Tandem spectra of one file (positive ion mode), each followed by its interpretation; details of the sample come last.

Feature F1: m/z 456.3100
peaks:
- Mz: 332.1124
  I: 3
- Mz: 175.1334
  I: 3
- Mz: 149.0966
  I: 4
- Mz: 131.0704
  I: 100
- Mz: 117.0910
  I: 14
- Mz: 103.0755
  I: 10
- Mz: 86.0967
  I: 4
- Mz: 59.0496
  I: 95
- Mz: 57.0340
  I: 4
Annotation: Ion formula probably C28H42NO4+. A better scan would help confirm this. (p = 0.65). tR 252 s.
Peak formulas, by exact mass: 131.0704 C6H11O3+; 117.0910 C6H13O2+; 103.0755 C5H11O2+; 86.0967 C5H12N+; 59.0496 C3H7O+; 57.0340 C3H5O+

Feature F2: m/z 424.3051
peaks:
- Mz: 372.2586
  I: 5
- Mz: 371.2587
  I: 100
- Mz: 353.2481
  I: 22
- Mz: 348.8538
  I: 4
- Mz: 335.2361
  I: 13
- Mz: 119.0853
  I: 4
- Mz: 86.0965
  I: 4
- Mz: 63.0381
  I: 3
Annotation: [M+NH4]+ of C24H38O5; probably 3-Dehydrocholic acid, CC(CCC(=O)O)C1CCC2C3C(O)CC4CC(=O)CCC4(C)C3CC(O)C12C or a near isomer. (p = 0.82). tR 252 s.
Candidates for C24H38O5 [M+NH4]+, with the chance of each: 0.40 3-Dehydrocholic acid, CC(CCC(=O)O)C1CCC2C3C(O)CC4CC(=O)CCC4(C)C3CC(O)C12C; 0.60 not listed
Peak formulas, by exact mass: 371.2587 C24H35O3+ (2 H2O + NH3 lost); 353.2481 C24H33O2+ (H9NO3 lost); 335.2361 C24H31O+ (H11NO4 lost)

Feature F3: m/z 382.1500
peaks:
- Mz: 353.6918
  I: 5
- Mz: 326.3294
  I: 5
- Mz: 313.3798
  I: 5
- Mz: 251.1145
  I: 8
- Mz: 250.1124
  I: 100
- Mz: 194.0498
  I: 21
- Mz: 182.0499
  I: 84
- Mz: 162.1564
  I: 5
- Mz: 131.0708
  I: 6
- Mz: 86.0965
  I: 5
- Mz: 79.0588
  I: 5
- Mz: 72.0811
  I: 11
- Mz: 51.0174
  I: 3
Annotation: Small ions: 131.0708 C6H11O3+, 86.0965 C5H12N+, 72.0811 C4H10N+. No confident formula. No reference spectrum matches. tR 252 s.

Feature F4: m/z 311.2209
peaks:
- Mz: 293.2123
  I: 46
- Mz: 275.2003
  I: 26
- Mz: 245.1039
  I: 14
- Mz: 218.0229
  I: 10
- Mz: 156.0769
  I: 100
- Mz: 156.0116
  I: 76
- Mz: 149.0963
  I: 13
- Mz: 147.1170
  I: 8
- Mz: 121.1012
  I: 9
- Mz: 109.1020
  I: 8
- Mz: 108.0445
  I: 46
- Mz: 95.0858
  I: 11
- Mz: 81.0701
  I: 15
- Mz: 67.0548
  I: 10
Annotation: The ion is C18H31O4+. tR 254 s.

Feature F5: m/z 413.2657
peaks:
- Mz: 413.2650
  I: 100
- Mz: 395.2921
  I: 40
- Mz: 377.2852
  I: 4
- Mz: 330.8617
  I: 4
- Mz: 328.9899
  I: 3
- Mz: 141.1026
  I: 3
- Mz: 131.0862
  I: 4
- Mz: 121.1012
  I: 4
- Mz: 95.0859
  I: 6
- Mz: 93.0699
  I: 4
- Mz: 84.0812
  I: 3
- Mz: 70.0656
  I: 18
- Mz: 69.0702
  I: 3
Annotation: Small ions: 141.1026 C7H13N2O+, 131.0862 C10H11+, 121.1012 C9H13+, 95.0859 C7H11+, 93.0699 C7H9+, 84.0812 C5H10N+, 70.0656 C4H8N+, 69.0702 C5H9+. No confident formula. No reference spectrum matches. tR 257 s.

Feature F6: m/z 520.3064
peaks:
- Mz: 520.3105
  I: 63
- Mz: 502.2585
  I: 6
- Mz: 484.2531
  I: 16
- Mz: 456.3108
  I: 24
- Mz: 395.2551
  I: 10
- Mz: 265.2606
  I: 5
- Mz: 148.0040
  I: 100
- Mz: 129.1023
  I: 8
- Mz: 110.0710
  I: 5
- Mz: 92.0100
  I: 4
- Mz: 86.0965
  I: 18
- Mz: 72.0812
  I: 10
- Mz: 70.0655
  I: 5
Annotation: Small ions: 129.1023 C6H13N2O+, 110.0710 C5H8N3+, 86.0965 C5H12N+, 72.0812 C4H10N+. No confident formula. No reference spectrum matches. tR 257 s.

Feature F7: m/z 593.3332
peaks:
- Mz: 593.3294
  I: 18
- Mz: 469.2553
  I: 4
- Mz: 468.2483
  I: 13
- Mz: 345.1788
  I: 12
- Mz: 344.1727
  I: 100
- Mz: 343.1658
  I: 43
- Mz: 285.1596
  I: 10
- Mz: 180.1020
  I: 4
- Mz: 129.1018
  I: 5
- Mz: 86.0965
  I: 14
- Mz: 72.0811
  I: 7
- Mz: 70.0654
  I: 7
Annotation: Likely formula C33H44N4O6 ([M+H]+, ion C33H45N4O6+). (p = 0.74). tR 259 s.
Candidates for C33H44N4O6 [M+H]+, with the chance of each: 0.16 CCC1=C(C)C(Cc2[nH]c(C=C3N=C(CC4NC(=O)C(C)C4CC)C(C)=C3CCC(=O)O)c(CCC(=O)O)c2C)NC1=O (in silico); 0.84 not listed
Peak formulas, by exact mass: 593.3294 precursor; 468.2483 C26H34N3O5+; 344.1727 C19H24N2O4+•; 343.1658 C19H23N2O4+; 285.1596 C17H21N2O2+; 129.1018 C6H13N2O+; 86.0965 C5H12N+; 72.0811 C4H10N+; 70.0654 C4H8N+

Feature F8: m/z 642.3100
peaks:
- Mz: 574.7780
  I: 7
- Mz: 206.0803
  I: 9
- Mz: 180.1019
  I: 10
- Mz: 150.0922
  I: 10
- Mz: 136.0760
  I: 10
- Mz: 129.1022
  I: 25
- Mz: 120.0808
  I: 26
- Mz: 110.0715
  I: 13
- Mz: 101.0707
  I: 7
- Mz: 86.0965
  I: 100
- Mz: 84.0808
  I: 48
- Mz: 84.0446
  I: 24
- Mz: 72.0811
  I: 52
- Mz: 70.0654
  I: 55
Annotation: Small ions: 150.0922 C9H12NO+, 136.0760 C8H10NO+, 129.1022 C6H13N2O+, 120.0808 C8H10N+, 110.0715 C5H8N3+, 101.0707 C4H9N2O+, 86.0965 C5H12N+, 84.0808 C5H10N+, 84.0446 C4H6NO+, 72.0811 C4H10N+, 70.0654 C4H8N+. No confident formula. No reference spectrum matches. tR 259 s.

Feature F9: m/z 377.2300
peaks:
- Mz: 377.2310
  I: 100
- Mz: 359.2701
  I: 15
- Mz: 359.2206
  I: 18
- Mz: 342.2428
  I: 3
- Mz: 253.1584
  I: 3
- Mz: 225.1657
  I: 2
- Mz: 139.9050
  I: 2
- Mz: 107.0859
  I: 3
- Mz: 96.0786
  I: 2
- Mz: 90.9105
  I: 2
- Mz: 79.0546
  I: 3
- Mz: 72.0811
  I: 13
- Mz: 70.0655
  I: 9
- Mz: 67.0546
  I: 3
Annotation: Neutral losses: H2O to 359.2206. Small ions: 107.0859 C8H11+, 79.0546 C6H7+, 72.0811 C4H10N+, 70.0655 C4H8N+, 67.0546 C5H7+. No confident formula. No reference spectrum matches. tR 260 s.

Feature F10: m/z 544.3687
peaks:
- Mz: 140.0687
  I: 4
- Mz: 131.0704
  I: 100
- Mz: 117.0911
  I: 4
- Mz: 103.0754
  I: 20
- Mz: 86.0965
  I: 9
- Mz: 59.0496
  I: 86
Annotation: Tentative formulas, best first: C25H54NO11+ (score 0.65, explains 95%). If C25H54NO11+: peaks explained: 131.0704 C6H11O3+, 103.0754 C5H11O2+, 59.0496 C3H7O+. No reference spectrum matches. tR 261 s.

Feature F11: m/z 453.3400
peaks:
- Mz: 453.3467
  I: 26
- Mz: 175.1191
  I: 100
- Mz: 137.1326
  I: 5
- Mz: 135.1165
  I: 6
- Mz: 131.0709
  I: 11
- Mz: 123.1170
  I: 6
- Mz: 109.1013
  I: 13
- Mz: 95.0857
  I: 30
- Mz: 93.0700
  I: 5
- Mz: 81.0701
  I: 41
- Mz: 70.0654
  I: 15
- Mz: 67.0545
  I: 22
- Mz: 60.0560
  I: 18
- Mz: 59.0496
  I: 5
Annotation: Small ions: 137.1326 C10H17+, 135.1165 C10H15+, 131.0709 C6H11O3+, 123.1170 C9H15+, 109.1013 C8H13+, 95.0857 C7H11+, 93.0700 C7H9+, 81.0701 C6H9+, 70.0654 C4H8N+, 67.0545 C5H7+, 59.0496 C3H7O+. No confident formula. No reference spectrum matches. tR 262 s.

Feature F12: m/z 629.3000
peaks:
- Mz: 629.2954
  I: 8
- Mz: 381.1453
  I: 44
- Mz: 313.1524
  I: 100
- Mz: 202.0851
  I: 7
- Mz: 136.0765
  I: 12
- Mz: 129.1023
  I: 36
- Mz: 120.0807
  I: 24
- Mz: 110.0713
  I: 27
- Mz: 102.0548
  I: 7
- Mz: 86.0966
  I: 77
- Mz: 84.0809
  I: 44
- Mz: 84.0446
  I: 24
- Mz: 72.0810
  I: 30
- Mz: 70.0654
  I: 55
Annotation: Small ions: 136.0765 C8H10NO+, 129.1023 C6H13N2O+, 120.0807 C8H10N+, 110.0713 C5H8N3+, 102.0548 C4H8NO2+, 86.0966 C5H12N+, 84.0809 C5H10N+, 84.0446 C4H6NO+, 72.0810 C4H10N+, 70.0654 C4H8N+. No confident formula. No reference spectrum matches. tR 265 s.

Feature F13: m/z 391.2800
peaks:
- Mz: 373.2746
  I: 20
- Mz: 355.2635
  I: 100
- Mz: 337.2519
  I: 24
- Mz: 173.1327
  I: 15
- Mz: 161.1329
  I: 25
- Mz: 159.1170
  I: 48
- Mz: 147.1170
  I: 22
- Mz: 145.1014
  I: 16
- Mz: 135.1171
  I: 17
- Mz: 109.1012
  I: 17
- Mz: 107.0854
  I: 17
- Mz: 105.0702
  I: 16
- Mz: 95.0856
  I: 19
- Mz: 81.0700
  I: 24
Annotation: Small ions: 173.1327 C13H17+, 161.1329 C12H17+, 159.1170 C12H15+, 147.1170 C11H15+, 145.1014 C11H13+, 135.1171 C10H15+, 109.1012 C8H13+, 107.0854 C8H11+, 105.0702 C8H9+, 95.0856 C7H11+, 81.0700 C6H9+. No confident formula. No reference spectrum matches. tR 265 s.

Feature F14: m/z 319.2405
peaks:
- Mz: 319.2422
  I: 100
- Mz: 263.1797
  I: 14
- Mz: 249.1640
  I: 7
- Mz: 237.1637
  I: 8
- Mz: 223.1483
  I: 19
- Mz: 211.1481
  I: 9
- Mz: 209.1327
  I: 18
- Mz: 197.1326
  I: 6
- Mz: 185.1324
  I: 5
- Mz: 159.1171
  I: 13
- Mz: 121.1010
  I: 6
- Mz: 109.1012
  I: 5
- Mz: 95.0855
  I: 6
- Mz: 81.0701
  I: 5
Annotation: Ion formula probably C24H31+. A better scan would help confirm this. (p = 0.68). tR 266 s.
Peak formulas, by exact mass: 319.2422 precursor; 263.1797 C20H23+ (C4H8 lost); 249.1640 C19H21+ (C5H10 lost); 237.1637 C18H21+ (C6H10 lost); 223.1483 C17H19+ (C7H12 lost); 211.1481 C16H19+; 209.1327 C16H17+; 197.1326 C15H17+; 185.1324 C14H17+; 159.1171 C12H15+; 121.1010 C9H13+; 109.1012 C8H13+; 95.0855 C7H11+; 81.0701 C6H9+

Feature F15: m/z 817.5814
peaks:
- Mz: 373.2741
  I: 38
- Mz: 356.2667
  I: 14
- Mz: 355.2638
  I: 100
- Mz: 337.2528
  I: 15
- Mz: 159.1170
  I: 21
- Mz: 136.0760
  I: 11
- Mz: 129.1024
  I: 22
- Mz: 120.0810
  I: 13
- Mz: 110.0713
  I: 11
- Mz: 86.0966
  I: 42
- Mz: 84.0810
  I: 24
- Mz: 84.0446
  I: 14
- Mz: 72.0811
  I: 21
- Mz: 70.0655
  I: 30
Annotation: Small ions: 159.1170 C12H15+, 136.0760 C8H10NO+, 129.1024 C6H13N2O+, 120.0810 C8H10N+, 110.0713 C5H8N3+, 86.0966 C5H12N+, 84.0810 C5H10N+, 84.0446 C4H6NO+, 72.0811 C4H10N+, 70.0655 C4H8N+. No confident formula. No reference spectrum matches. tR 267 s.

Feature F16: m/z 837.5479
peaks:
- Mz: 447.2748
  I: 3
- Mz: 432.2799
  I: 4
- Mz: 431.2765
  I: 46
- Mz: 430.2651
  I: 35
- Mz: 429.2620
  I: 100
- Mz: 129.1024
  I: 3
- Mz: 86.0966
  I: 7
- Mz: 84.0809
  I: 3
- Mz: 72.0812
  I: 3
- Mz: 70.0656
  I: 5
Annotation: Ion formula probably C48H78NaO10+. (p = 0.59). tR 272 s.
Candidates for C48H78O10 [M+Na]+, with the chance of each: 0.17 CC(CCC(=O)OC1(O)CCC2(C)C(CC(O)C3C2CC(O)C2(C)C(C(C)CCC(=O)O)CCC32)C1)C1CCC2C3C(O)CC4CC(O)CCC4(C)C3CC(O)C12C (in silico); 0.83 not listed
Peak formulas, by exact mass: 431.2765 C24H40NaO5+; 429.2620 C24H38NaO5+

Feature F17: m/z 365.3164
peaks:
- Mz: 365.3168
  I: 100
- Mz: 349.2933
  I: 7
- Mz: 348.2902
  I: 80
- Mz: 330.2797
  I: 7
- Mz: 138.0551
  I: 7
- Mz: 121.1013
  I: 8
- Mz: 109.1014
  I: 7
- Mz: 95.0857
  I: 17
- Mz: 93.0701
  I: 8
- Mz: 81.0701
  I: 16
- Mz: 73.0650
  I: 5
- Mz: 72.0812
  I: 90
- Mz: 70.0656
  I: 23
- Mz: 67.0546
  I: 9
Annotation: Tentatively the lipid FA 18:3;O amide of putrescine (C22H40N2O2, [M+H]+). (p = 0.85). tR 273 s.
Peak formulas, by exact mass: 365.3168 precursor; 348.2902 C22H38NO2+ (NH3 lost); 330.2797 C22H36NO+ (H2O + NH3 lost); 138.0551 C7H8NO2+; 121.1013 C9H13+; 109.1014 C8H13+; 95.0857 C7H11+; 93.0701 C7H9+; 81.0701 C6H9+; 73.0650 C4H9O+; 72.0812 C4H10N+; 70.0656 C4H8N+; 67.0546 C5H7+

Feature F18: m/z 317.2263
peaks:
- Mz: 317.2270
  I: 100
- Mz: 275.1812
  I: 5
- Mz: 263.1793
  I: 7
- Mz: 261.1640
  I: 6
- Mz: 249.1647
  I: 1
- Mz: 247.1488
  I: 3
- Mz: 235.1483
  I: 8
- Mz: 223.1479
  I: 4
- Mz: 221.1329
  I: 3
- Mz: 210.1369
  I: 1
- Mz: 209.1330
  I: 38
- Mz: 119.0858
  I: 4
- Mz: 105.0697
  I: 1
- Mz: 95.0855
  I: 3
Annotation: Ion formula probably C24H29+. (p = 0.52). tR 273 s.
Peak formulas, by exact mass: 317.2270 precursor; 263.1793 C20H23+ (C4H6 lost); 261.1640 C20H21+ (C4H8 lost); 247.1488 C19H19+ (C5H10 lost); 235.1483 C18H19+ (C6H10 lost); 223.1479 C17H19+ (C7H10 lost); 221.1329 C17H17+ (C7H12 lost); 209.1330 C16H17+; 119.0858 C9H11+; 95.0855 C7H11+

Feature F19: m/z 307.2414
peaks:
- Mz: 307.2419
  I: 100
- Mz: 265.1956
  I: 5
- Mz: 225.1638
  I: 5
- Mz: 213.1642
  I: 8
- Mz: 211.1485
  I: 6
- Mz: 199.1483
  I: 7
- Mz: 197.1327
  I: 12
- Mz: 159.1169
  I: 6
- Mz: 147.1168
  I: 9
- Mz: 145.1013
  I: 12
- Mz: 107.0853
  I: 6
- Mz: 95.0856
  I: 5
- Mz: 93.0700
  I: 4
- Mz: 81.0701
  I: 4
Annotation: Ion formula probably C23H31+. Another ion of the same compound would help confirm this. (p = 0.87). tR 274 s.
Peak formulas, by exact mass: 307.2419 precursor; 265.1956 C20H25+ (C3H6 lost); 225.1638 C17H21+ (C6H10 lost); 213.1642 C16H21+ (C7H10 lost); 211.1485 C16H19+ (C7H12 lost); 199.1483 C15H19+; 197.1327 C15H17+; 159.1169 C12H15+; 147.1168 C11H15+; 145.1013 C11H13+; 107.0853 C8H11+; 95.0856 C7H11+; 93.0700 C7H9+; 81.0701 C6H9+

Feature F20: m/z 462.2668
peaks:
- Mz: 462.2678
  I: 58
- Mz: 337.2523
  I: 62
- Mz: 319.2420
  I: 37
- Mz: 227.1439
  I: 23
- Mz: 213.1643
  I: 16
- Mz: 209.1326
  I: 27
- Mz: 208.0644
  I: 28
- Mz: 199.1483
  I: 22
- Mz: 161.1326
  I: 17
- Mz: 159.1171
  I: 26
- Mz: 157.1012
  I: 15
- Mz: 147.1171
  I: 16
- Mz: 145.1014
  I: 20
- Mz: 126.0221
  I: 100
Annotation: Ion formula probably C26H40NO4S+. (p = 0.64). tR 275 s.
Peak formulas, by exact mass: 462.2678 precursor; 337.2523 C24H33O+; 319.2420 C24H31+; 227.1439 C16H19O+; 213.1643 C16H21+; 209.1326 C16H17+; 208.0644 C7H14NO4S+; 199.1483 C15H19+; 161.1326 C12H17+; 159.1171 C12H15+; 157.1012 C12H13+; 147.1171 C11H15+; 145.1014 C11H13+; 126.0221 C2H8NO3S+

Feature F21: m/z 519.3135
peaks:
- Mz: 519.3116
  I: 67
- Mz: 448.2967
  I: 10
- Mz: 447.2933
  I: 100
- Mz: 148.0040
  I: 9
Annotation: Tentatively CCCCCCCOCCOCCOCCOCCOCCOCCOCCOCCC(=O)O (C24H48O10, [M+Na]+). (p = 0.63). tR 276 s.
Candidates for C24H48O10 [M+Na]+, with the chance of each: 0.63 CCCCCCCOCCOCCOCCOCCOCCOCCOCCOCCC(=O)O; 0.37 not listed
Peak formulas, by exact mass: 519.3116 precursor; 447.2933 C21H44NaO8+ (C3H4O2 lost)

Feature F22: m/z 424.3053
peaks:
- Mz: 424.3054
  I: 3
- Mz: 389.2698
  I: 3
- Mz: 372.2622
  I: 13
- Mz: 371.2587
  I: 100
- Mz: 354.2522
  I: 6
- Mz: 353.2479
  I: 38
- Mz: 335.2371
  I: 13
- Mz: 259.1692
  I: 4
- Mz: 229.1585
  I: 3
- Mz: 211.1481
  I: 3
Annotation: [M+NH4]+ of C24H38O5; probably 3-Dehydrocholic acid, CC(CCC(=O)O)C1CCC2C3C(O)CC4CC(=O)CCC4(C)C3CC(O)C12C or a near isomer. (p = 0.88). tR 290 s.
Candidates for C24H38O5 [M+NH4]+, with the chance of each: 0.39 3-Dehydrocholic acid, CC(CCC(=O)O)C1CCC2C3C(O)CC4CC(=O)CCC4(C)C3CC(O)C12C; 0.61 not listed
Peak formulas, by exact mass: 424.3054 precursor; 371.2587 C24H35O3+ (2 H2O + NH3 lost); 353.2479 C24H33O2+ (H9NO3 lost); 335.2371 C24H31O+ (H11NO4 lost)

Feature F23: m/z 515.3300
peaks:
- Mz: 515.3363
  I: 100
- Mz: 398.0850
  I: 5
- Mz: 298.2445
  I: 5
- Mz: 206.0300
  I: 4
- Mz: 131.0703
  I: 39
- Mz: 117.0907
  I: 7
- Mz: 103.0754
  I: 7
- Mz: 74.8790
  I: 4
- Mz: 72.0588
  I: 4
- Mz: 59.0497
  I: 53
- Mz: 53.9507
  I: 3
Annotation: Small ions: 131.0703 C6H11O3+, 103.0754 C5H11O2+, 59.0497 C3H7O+. Tentative formulas, best first: C30H47N2O3S+ (score 0.50, explains 68%). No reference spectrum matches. tR 290 s.

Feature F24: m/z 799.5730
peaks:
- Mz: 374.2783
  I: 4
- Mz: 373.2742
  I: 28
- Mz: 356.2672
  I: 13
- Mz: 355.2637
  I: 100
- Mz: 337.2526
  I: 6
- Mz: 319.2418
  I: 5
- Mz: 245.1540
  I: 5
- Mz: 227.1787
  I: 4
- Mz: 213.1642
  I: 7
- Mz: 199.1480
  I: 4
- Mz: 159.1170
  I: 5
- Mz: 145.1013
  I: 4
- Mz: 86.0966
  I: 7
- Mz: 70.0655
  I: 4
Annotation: Ion formula probably C48H79O9+. Another ion of the same compound would help confirm this. (p = 0.84). tR 293 s.
Peak formulas, by exact mass: 373.2742 C24H37O3+; 355.2637 C24H35O2+; 337.2526 C24H33O+; 319.2418 C24H31+; 245.1540 C16H21O2+; 213.1642 C16H21+; 199.1480 C15H19+; 159.1170 C12H15+; 145.1013 C11H13+

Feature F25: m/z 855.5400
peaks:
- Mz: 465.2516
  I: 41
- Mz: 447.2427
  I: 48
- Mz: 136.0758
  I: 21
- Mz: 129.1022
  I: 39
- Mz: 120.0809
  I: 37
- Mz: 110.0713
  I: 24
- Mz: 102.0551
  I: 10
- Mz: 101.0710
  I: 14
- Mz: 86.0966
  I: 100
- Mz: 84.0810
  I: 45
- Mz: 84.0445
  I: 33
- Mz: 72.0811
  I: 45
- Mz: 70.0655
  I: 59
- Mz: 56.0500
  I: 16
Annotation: Small ions: 136.0758 C8H10NO+, 129.1022 C6H13N2O+, 120.0809 C8H10N+, 110.0713 C5H8N3+, 102.0551 C4H8NO2+, 101.0710 C4H9N2O+, 86.0966 C5H12N+, 84.0810 C5H10N+, 84.0445 C4H6NO+, 72.0811 C4H10N+, 70.0655 C4H8N+, 56.0500 C3H6N+. No confident formula. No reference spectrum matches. tR 293 s.

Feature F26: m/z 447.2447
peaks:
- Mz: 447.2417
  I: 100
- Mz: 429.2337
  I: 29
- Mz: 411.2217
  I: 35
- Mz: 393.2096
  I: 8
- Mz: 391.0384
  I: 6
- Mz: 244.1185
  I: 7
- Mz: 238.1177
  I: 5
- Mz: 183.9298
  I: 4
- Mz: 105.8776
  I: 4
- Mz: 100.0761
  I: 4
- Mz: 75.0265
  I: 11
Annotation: Neutral losses: H2O to 429.2337. Small ions: 100.0761 C5H10NO+. No confident formula. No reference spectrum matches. tR 297 s.

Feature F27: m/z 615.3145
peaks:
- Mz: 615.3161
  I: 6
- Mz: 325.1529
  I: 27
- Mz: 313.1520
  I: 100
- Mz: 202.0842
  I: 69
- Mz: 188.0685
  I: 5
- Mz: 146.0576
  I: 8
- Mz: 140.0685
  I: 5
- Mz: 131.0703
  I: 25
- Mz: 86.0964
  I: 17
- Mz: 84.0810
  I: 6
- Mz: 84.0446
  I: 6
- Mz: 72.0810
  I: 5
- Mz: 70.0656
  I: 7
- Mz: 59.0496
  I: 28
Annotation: Tentatively Urobilinogen, CCC1=C(C)C(Cc2[nH]c(Cc3[nH]c(CC4NC(=O)C(C)=C4CC)c(C)c3CCC(=O)O)c(CCC(=O)O)c2C)NC1=O (C33H44N4O6, [M+Na]+). (p = 0.53). tR 299 s.
Candidates for C33H44N4O6 [M+Na]+, with the chance of each: 0.53 Urobilinogen, CCC1=C(C)C(Cc2[nH]c(Cc3[nH]c(CC4NC(=O)C(C)=C4CC)c(C)c3CCC(=O)O)c(CCC(=O)O)c2C)NC1=O; 0.10 CCC1=C(C)C(Cc2[nH]c(Cc3[nH]c(CC4NC(=O)C(CC)=C4C)c(C)c3CCC(=O)O)c(CCC(=O)O)c2C)NC1=O; 0.37 not listed
Peak formulas, by exact mass: 615.3161 precursor; 325.1529 C17H22N2NaO3+; 202.0842 C10H13NNaO2+; 188.0685 C9H11NNaO2+; 146.0576 C7H9NNaO+; 140.0685 C5H11NNaO2+; 131.0703 C6H11O3+; 86.0964 C5H12N+; 84.0810 C5H10N+; 84.0446 C4H6NO+; 72.0810 C4H10N+; 70.0656 C4H8N+; 59.0496 C3H7O+

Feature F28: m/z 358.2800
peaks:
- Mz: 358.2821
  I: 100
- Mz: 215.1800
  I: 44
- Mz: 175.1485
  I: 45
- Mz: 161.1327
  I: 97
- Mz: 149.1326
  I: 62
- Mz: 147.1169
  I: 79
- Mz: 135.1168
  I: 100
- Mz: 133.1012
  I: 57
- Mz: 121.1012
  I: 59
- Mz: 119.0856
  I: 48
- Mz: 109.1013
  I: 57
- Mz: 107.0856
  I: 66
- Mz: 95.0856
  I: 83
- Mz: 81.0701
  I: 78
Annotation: Small ions: 149.1326 C11H17+, 147.1169 C11H15+, 135.1168 C10H15+, 133.1012 C10H13+, 121.1012 C9H13+, 119.0856 C9H11+, 109.1013 C8H13+, 107.0856 C8H11+, 95.0856 C7H11+, 81.0701 C6H9+. No confident formula. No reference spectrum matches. tR 300 s.

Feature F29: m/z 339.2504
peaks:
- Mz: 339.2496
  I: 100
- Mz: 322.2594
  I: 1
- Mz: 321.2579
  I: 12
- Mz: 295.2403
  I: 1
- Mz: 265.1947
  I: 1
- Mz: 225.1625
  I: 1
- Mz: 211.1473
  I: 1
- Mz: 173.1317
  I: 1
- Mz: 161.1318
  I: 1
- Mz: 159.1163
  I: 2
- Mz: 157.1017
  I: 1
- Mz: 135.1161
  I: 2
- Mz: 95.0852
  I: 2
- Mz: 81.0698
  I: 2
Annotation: Ion formula probably C18H36NaO4+. This spectrum alone may not be enough to confirm it. tR 303 s.

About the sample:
Organism: Mus musculus
Instrument: Q Exactive
Preparation in this study: Tissue extracted with methanol-water (1:1), sulfadimethoxine internal standard; reverse phase C18 LC-MS/MS on Q Exactive, positive electrospray.
Material: caecum
Method: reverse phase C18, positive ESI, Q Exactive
Extract: methanol-water (1:1)
Study: ABX 3D Mouse Plates 1-16
Repository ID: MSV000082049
